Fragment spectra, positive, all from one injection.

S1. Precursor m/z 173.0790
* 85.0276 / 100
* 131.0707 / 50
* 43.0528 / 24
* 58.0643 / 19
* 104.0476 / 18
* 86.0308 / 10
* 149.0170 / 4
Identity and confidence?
Ion formula probably C8H13O4+. Possibly formed in the source. Eluted at 323 s. Energy setting: 20.

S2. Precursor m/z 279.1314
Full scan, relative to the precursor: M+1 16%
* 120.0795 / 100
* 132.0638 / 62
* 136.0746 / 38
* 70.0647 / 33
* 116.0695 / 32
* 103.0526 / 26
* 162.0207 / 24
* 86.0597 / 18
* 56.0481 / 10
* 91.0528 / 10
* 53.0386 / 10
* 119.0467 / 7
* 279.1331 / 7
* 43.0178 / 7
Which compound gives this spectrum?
Tentatively tyrosyl-proline, NC(Cc1ccc(O)cc1)C(=O)N1CCCC1C(=O)O or a related isomer (C14H18N2O4, [M+H]+). Likely class: Carboxylic acids and derivatives. Eluted at 324 s. Energy setting: 20.
Annotated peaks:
279.1331 = C14H19N2O4+ precursor
136.0746 = C8H10NO+
132.0638 = C5H10NO3+
120.0795 = C8H10N+
116.0695 = C5H10NO2+
103.0526 = C8H7+
91.0528 = C7H7+
86.0597 = C4H8NO+
70.0647 = C4H8N+
56.0481 = C3H6N+
53.0386 = C4H5+
43.0178 = C2H3O+
Candidates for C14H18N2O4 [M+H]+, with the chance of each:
tyrosyl-proline, NC(Cc1ccc(O)cc1)C(=O)N1CCCC1C(=O)O (30%)
NC(Cc1ccccc1)C(=O)N1CC(O)CC1C(=O)O (12%)
not listed (58%)

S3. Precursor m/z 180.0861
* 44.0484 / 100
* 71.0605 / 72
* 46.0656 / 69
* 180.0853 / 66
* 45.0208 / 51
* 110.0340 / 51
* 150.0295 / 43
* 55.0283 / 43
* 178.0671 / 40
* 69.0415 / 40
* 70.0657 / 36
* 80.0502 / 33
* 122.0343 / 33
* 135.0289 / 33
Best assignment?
Ion C7H10N5O+, likely [M+H]+ of C7H9N5O; structure open. Eluted at 324 s. Energy setting: 20.
Annotated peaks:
180.0853 = C7H10N5O+ precursor
135.0289 = C5H3N4O+ loss of C2H7N
122.0343 = C5H4N3O+ loss of C2H6N2
110.0340 = C4H4N3O+ loss of C3H6N2
71.0605 = C3H7N2+
55.0283 = C2H3N2+
44.0484 = C2H6N+
Candidates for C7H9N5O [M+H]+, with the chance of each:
CN(C)c1nc2nc[nH]c2c(=O)[nH]1 (38%)
6-(dimethylamino)-1,5-dihydropyrazolo[5,4-d]pyrimidin-4-one, CN(C)c1nc2[nH]ncc2c(=O)[nH]1 (5%)
2-imino-1,3-dimethyl-7H-purin-6-one, Cn1c(=O)c2[nH]cnc2n(C)c1=N (4%)
not listed (53%)

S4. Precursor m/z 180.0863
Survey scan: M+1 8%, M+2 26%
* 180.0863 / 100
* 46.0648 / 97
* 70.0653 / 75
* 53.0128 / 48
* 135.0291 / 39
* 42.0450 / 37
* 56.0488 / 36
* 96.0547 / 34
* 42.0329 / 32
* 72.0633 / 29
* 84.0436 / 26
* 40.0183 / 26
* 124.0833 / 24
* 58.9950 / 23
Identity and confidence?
Ion formula probably C7H10N5O+. Eluted at 324 s. Energy setting: 20.
Annotated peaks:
180.0863 = C7H10N5O+ precursor
135.0291 = C5H3N4O+ loss of C2H7N
96.0547 = C4H6N3+ loss of C3H4N2O
84.0436 = C4H6NO+ loss of C3H4N4
70.0653 = C4H8N+
56.0488 = C3H6N+
53.0128 = C2HN2+
42.0329 = C2H4N+
40.0183 = C2H2N+

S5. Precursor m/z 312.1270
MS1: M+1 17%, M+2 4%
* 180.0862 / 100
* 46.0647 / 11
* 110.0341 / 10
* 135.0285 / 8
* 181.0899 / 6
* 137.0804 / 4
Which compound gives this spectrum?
[M+H]+ of C12H17N5O5, probably N2,N2-Dimethylguanosine, CN(C)c1nc2c(ncn2C2OC(CO)C(O)C2O)c(=O)[nH]1. Likely class: Purine nucleosides. Eluted at 324 s. Energy setting: 20.
Annotated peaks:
180.0862 = C7H10N5O+
110.0341 = C4H4N3O+
46.0647 = C2H8N+
Candidates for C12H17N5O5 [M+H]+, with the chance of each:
N2,N2-Dimethylguanosine, CN(C)c1nc2c(ncn2C2OC(CO)C(O)C2O)c(=O)[nH]1 (87%)
not listed (13%)

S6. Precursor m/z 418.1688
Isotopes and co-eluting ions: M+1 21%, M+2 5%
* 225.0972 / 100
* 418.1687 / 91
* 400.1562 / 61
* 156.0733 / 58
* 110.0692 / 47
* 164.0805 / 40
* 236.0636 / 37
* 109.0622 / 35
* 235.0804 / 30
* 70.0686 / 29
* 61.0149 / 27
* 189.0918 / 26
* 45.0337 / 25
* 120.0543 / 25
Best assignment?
Ion formula probably C19H24N5O6+. A better scan would help confirm this. Eluted at 324 s. Energy setting: 20.
Annotated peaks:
418.1687 = C19H24N5O6+ precursor
235.0804 = C10H11N4O3+
225.0972 = C9H13N4O3+
164.0805 = C8H10N3O+
120.0543 = C6H6N3+
109.0622 = C5H7N3+•
45.0337 = C2H5O+

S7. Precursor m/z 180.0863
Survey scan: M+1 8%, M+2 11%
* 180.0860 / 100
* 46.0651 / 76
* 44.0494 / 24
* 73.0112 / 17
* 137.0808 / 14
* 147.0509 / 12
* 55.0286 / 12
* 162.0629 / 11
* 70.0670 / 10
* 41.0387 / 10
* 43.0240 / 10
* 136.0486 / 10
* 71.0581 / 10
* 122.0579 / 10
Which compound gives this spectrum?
Ion formula probably C7H10N5O+. Eluted at 325 s. Energy setting: 20.

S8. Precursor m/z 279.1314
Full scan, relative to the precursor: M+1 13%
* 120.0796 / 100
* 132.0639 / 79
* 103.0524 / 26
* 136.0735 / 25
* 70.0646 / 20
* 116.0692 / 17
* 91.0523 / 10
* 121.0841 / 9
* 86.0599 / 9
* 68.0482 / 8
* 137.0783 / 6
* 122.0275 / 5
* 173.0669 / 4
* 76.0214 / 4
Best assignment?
Tentatively NC(Cc1ccccc1)C(=O)N1CC(O)CC1C(=O)O or a related isomer (C14H18N2O4, [M+H]+). Likely class: Carboxylic acids and derivatives. Eluted at 325 s. Energy setting: 20.
Annotated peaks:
132.0639 = C5H10NO3+
120.0796 = C8H10N+
116.0692 = C5H10NO2+
86.0599 = C4H8NO+
70.0646 = C4H8N+
68.0482 = C4H6N+
Candidates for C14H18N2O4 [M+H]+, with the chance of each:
NC(Cc1ccccc1)C(=O)N1CC(O)CC1C(=O)O (60%)
not listed (40%)

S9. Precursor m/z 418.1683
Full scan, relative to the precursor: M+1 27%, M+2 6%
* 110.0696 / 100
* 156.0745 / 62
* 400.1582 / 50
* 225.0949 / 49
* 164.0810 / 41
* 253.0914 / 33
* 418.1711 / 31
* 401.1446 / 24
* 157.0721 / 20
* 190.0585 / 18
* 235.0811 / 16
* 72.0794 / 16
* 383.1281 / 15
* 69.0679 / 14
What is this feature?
Ion formula probably C19H24N5O6+. Eluted at 325 s. Energy setting: 20.
Annotated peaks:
418.1711 = C19H24N5O6+ precursor
400.1582 = C19H22N5O5+ loss of H2O
253.0914 = C10H13N4O4+
235.0811 = C10H11N4O3+
164.0810 = C8H10N3O+
110.0696 = C5H8N3+
72.0794 = C4H10N+
Candidates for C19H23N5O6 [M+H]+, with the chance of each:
NC(Cc1ccccc1)C(=O)NC(CC(=O)O)C(=O)NC(Cc1cnc[nH]1)C(=O)O (7%)
NC(Cc1cnc[nH]1)C(=O)NC(CC(=O)O)C(=O)NC(Cc1ccccc1)C(=O)O (6%)
O=CNC(CO)C(=O)NC(Cc1cnc[nH]1)C(=O)NC(Cc1ccccc1)C(=O)O (in silico) (4%)
O=CNC(Cc1ccccc1)C(=O)NC(CO)C(=O)NC(Cc1cnc[nH]1)C(=O)O (in silico) (3%)
not listed (80%)

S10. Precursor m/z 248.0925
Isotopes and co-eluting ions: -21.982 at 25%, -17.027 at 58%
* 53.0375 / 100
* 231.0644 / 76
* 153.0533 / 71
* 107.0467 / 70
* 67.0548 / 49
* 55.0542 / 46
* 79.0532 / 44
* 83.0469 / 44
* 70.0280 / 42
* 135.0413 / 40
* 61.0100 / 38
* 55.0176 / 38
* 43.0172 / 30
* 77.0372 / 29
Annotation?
Ion formula probably C10H18NO4S+. Another ion of the same compound would help confirm this. Eluted at 325 s. Energy setting: 20.
Annotated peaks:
153.0533 = C8H9O3+ loss of C2H9NOS
79.0532 = C6H7+
77.0372 = C6H5+
70.0280 = C3H4NO+
61.0100 = C2H5S+
55.0542 = C4H7+
55.0176 = C3H3O+
53.0375 = C4H5+
43.0172 = C2H3O+

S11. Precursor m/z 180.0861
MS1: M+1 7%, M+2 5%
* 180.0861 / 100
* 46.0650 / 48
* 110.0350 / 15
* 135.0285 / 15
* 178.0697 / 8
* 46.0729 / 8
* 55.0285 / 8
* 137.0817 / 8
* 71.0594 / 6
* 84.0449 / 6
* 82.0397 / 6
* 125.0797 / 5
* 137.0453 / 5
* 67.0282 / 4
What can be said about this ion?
Ion C7H10N5O+, likely [M+H]+ of C7H9N5O; structure open. Eluted at 325 s. Energy setting: 20.

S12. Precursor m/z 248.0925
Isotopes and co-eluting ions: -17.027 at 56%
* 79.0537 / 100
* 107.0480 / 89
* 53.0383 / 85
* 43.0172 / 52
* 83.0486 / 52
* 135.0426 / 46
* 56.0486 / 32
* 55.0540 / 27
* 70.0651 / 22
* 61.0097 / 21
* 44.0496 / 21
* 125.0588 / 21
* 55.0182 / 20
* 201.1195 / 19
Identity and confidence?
Ion formula probably C10H18NO4S+. Eluted at 325 s. Energy setting: 20.
Annotated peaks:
135.0426 = C8H7O2+
125.0588 = C7H9O2+
107.0480 = C7H7O+
83.0486 = C5H7O+
79.0537 = C6H7+
70.0651 = C4H8N+
61.0097 = C2H5S+
56.0486 = C3H6N+
55.0540 = C4H7+
55.0182 = C3H3O+
53.0383 = C4H5+
44.0496 = C2H6N+
43.0172 = C2H3O+

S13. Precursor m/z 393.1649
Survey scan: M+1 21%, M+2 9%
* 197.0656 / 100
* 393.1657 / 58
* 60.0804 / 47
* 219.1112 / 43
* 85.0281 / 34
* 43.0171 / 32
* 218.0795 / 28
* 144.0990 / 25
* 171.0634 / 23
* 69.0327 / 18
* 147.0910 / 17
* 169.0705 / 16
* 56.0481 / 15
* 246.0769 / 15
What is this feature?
Low-mass fragments fit 169.0705 C6H9N4O2+, 147.0910 C9H11N2+, 85.0281 C4H5O2+, 69.0327 C4H5O+, 60.0804 C3H10N+, 43.0171 C2H3O+. Often a marker: 85.0281 (the acylcarnitine marker); isomers are possible. Tentative formulas, best first: C18H26N4O4P+ (score 0.13, explains 89%). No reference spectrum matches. Eluted at 327 s. Energy setting: 20.

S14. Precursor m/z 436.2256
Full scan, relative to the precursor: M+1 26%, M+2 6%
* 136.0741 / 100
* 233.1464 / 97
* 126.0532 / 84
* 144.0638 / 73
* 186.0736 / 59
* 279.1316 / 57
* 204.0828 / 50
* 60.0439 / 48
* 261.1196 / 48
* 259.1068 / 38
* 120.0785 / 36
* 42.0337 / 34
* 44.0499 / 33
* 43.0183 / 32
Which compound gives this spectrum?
Low-mass fragments fit 60.0439 C2H6NO+, 42.0337 C2H4N+. Formula: undetermined. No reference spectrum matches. Eluted at 327 s. Energy setting: 20.

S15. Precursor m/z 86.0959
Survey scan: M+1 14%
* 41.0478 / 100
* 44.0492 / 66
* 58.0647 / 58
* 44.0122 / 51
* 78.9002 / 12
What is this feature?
Ion formula probably C5H12N+. A better scan would help confirm this. Some main peaks are unassigned, so the spectrum may be mixed. Eluted at 327 s. Energy setting: 20.

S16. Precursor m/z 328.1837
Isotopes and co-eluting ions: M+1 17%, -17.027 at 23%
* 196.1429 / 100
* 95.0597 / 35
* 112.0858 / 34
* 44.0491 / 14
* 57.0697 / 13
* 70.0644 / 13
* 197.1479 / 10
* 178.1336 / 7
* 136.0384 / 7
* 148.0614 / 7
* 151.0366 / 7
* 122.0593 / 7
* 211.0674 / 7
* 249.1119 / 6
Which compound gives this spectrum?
Ion C15H26N3O5+, likely [M+H]+ of C15H25N3O5; structure open. A better scan would help confirm this. Eluted at 327 s. Energy setting: 20.
Annotated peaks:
196.1429 = C10H18N3O+
136.0384 = C7H6NO2+
122.0593 = C7H8NO+
112.0858 = C5H10N3+
95.0597 = C5H7N2+
70.0644 = C4H8N+
57.0697 = C4H9+
44.0491 = C2H6N+

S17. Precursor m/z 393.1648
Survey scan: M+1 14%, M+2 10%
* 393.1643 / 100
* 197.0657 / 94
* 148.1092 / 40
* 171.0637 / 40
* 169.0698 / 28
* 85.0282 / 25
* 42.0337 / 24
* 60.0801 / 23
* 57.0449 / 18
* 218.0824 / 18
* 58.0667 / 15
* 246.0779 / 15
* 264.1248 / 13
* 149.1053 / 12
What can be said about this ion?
Losses from the precursor: C5H7NO3 to 264.1248. Low-mass fragments fit 85.0282 C4H5O2+, 60.0801 C3H10N+, 42.0337 C2H4N+. Often a marker: 85.0282 (the acylcarnitine marker); isomers are possible. Formula: undetermined. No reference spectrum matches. Eluted at 327 s. Energy setting: 20.

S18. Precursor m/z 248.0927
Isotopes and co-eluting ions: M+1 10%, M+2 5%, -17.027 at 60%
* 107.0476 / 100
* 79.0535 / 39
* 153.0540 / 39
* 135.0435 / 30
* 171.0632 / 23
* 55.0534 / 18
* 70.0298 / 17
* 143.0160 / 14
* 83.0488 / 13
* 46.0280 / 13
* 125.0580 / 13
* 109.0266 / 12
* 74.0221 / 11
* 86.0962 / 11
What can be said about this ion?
Ion formula probably C10H18NO4S+. Another ion of the same compound would help confirm this. Eluted at 328 s. Energy setting: 20.
Annotated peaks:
171.0632 = C8H11O4+ loss of C2H7NS
153.0540 = C8H9O3+ loss of C2H9NOS
143.0160 = C6H7O2S+
135.0435 = C8H7O2+
125.0580 = C7H9O2+
107.0476 = C7H7O+
86.0962 = C5H12N+
83.0488 = C5H7O+
79.0535 = C6H7+
74.0221 = C2H4NO2+
55.0534 = C4H7+
46.0280 = CH4NO+

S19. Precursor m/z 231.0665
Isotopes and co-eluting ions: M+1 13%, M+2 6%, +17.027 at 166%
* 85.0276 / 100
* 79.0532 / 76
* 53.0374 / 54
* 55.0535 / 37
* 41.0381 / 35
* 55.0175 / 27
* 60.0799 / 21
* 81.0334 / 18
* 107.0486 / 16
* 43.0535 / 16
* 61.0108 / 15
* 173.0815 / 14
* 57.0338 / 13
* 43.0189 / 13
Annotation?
Ion formula probably C10H15O4S+. A better scan would help confirm this. Eluted at 328 s. Energy setting: 20.
Annotated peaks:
107.0486 = C7H7O+
85.0276 = C4H5O2+
81.0334 = C5H5O+
79.0532 = C6H7+
61.0108 = C2H5S+
57.0338 = C3H5O+
55.0535 = C4H7+
55.0175 = C3H3O+
53.0374 = C4H5+
43.0535 = C3H7+
41.0381 = C3H5+

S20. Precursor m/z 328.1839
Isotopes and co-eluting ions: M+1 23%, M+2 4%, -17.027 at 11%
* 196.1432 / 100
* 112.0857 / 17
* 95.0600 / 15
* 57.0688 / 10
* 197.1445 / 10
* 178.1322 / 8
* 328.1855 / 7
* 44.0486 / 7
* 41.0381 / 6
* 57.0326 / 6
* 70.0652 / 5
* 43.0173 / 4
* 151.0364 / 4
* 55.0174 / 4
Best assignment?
Ion C15H26N3O5+, likely [M+H]+ of C15H25N3O5; structure open. Eluted at 328 s. Energy setting: 20.
Annotated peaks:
328.1855 = C15H26N3O5+ precursor
196.1432 = C10H18N3O+
178.1322 = C10H16N3+
112.0857 = C5H10N3+
95.0600 = C5H7N2+
70.0652 = C4H8N+
57.0688 = C4H9+
57.0326 = C3H5O+
44.0486 = C2H6N+
43.0173 = C2H3O+
41.0381 = C3H5+

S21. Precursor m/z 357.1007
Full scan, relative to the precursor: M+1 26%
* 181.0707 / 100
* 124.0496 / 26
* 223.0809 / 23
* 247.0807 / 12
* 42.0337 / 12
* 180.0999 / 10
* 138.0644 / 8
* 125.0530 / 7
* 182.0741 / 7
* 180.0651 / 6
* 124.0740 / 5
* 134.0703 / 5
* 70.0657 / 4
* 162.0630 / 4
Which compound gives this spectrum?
Ion C13H17N4O8+, likely [M+H]+ of C13H16N4O8; structure open. Eluted at 328 s. Energy setting: 20.
Annotated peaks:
247.0807 = C11H11N4O3+
223.0809 = C9H11N4O3+
181.0707 = C7H9N4O2+
180.0999 = C10H14NO2+
180.0651 = C9H10NO3+
138.0644 = C6H8N3O+
134.0703 = C7H8N3+
124.0740 = C7H10NO+
124.0496 = C5H6N3O+
42.0337 = C2H4N+

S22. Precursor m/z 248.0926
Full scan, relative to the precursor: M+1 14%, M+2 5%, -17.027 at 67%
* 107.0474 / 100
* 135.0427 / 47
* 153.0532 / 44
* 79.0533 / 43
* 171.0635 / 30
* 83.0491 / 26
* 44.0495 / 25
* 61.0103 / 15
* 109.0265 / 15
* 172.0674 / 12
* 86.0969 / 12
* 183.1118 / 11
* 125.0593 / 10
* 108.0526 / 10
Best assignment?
Ion formula probably C10H18NO4S+. Another ion of the same compound would help confirm this. Eluted at 328 s. Energy setting: 20.
Annotated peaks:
171.0635 = C8H11O4+ loss of C2H7NS
153.0532 = C8H9O3+ loss of C2H9NOS
135.0427 = C8H7O2+
125.0593 = C7H9O2+
107.0474 = C7H7O+
83.0491 = C5H7O+
79.0533 = C6H7+
61.0103 = C2H5S+
44.0495 = C2H6N+

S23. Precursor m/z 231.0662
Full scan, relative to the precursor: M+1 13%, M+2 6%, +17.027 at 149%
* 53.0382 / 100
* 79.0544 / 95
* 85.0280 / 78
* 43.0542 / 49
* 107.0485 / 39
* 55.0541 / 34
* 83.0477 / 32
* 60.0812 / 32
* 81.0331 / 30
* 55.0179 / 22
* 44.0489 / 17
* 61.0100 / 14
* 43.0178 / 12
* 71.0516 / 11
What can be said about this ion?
Ion formula probably C10H15O4S+. A better scan would help confirm this. Eluted at 328 s. Energy setting: 20.
Annotated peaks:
107.0485 = C7H7O+
85.0280 = C4H5O2+
83.0477 = C5H7O+
81.0331 = C5H5O+
79.0544 = C6H7+
61.0100 = C2H5S+
55.0541 = C4H7+
55.0179 = C3H3O+
53.0382 = C4H5+
43.0542 = C3H7+
43.0178 = C2H3O+

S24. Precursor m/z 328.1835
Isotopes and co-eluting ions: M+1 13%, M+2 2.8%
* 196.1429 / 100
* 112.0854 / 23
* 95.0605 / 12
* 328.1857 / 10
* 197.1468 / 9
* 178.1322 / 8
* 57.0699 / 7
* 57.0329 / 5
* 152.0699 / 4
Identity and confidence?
Ion C15H26N3O5+, likely [M+H]+ of C15H25N3O5; structure open. Eluted at 328 s. Energy setting: 20.
Annotated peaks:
328.1857 = C15H26N3O5+ precursor
196.1429 = C10H18N3O+
178.1322 = C10H16N3+
112.0854 = C5H10N3+
95.0605 = C5H7N2+
57.0699 = C4H9+
57.0329 = C3H5O+

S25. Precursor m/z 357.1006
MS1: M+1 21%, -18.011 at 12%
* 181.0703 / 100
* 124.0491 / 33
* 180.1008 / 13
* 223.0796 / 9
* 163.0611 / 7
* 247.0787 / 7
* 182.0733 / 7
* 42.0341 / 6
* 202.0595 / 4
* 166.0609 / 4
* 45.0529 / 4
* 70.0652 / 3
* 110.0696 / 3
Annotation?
Ion C13H17N4O8+, likely [M+H]+ of C13H16N4O8; structure open. Eluted at 329 s. Energy setting: 20.
Annotated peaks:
247.0787 = C10H15O7+
181.0703 = C7H9N4O2+
180.1008 = C10H14NO2+
163.0611 = C7H7N4O+
124.0491 = C5H6N3O+
42.0341 = C2H4N+

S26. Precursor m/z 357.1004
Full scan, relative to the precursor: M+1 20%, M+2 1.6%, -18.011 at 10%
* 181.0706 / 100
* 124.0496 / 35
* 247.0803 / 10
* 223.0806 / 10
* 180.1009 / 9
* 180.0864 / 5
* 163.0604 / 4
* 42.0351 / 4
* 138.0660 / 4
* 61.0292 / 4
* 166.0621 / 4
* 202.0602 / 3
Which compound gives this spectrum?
Ion C13H17N4O8+, likely [M+H]+ of C13H16N4O8; structure open. Eluted at 329 s. Energy setting: 20.
Annotated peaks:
181.0706 = C7H9N4O2+
180.1009 = C10H14NO2+
163.0604 = C7H7N4O+
138.0660 = C6H8N3O+
124.0496 = C5H6N3O+

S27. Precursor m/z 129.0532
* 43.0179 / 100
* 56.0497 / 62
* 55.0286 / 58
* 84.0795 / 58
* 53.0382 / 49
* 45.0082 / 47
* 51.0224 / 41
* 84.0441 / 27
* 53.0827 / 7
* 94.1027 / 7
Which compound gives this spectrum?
Low-mass fragments fit 84.0441 C4H6NO+, 55.0286 C2H3N2+, 53.0382 C4H5+, 51.0224 C4H3+, 43.0179 C2H3O+. Often a marker: 84.0441 (glutamate or glutamine fragment); isomers are possible. Formula: undetermined. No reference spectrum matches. Eluted at 329 s. Energy setting: 20.

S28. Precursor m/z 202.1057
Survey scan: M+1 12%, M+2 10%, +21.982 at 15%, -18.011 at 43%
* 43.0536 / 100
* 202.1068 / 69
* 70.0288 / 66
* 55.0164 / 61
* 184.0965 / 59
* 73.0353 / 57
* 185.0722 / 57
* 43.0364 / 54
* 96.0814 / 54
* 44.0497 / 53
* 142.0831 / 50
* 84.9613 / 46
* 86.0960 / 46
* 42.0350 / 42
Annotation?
Ion formula C9H16NO4+; adduct and structure open. Eluted at 329 s. Energy setting: 20.

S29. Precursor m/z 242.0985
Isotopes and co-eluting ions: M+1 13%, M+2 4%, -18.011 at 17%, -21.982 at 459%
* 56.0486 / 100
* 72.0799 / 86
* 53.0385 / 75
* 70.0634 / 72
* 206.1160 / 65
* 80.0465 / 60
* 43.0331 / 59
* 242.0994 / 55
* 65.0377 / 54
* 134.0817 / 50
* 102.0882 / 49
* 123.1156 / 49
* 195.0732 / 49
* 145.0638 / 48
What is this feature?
Ion formula probably C9H17NNaO5+. Another ion of the same compound would help confirm this. Eluted at 329 s. Energy setting: 20.

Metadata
Organism or sample type: Homo sapiens
Instrument: Bruker TIMS tof MS
Sample metadata: material: urine; extract: FASP residue (concentrate); chromatography: Reversed phase; Bruker Intensity Solo 1.8 C18-2 (2.1 × 100 mm 1.8 μm 90 Å)
Title: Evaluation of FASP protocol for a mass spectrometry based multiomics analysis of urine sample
